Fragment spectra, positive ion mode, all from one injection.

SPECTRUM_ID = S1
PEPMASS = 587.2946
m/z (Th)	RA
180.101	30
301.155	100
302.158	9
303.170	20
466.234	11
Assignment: C33H39N4O6+; most likely C33H38N4O6 as [M+H]+. No structure assigned. A better scan would help confirm this. RT 6.8 min.
Peak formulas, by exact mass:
  180.101 C10H14NO2+
Possible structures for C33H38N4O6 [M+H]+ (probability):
  C=CC1=C(C)C(=Cc2[nH]c(Cc3[nH]c(CC4NC(=O)C(C)=C4C=C)c(C)c3CCC(=O)O)c(CCC(=O)O)c2C)NC1=O 30%
  other 70%

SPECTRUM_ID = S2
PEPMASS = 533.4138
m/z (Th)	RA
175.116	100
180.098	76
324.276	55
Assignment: Tentative composition C32H55N2O4+. What was isolated is the M+2 isotope of that ion. RT 5.3 min.

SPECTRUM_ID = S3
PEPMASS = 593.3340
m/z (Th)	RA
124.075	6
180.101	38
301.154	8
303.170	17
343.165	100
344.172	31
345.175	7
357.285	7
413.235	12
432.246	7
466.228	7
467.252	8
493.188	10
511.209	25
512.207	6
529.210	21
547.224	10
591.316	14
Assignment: C33H45N4O6+; most likely C33H44N4O6 as [M+H]+. No structure assigned. Class: Tetrapyrroles and derivatives. RT 5.2 min.
Peak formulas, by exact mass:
  124.075 C7H10NO+
  180.101 C10H14NO2+
  344.172 C22H22N3O+
  466.228 C26H32N3O5+ loss of C7H13NO
Possible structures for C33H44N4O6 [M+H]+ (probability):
  Urobilinogen, CCC1=C(C)C(Cc2[nH]c(Cc3[nH]c(CC4NC(=O)C(C)=C4CC)c(C)c3CCC(=O)O)c(CCC(=O)O)c2C)NC1=O 47%
  other 53%

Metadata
Sample origin: Homo sapiens
MS platform: maXis
Preparation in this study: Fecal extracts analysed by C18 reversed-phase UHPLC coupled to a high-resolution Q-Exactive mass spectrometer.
Clinical group: ulcerative colitis
Material: feces
Study: IBD Severity Part 2 Human Samples
Tags: Human, IBD, Fecal, Serum
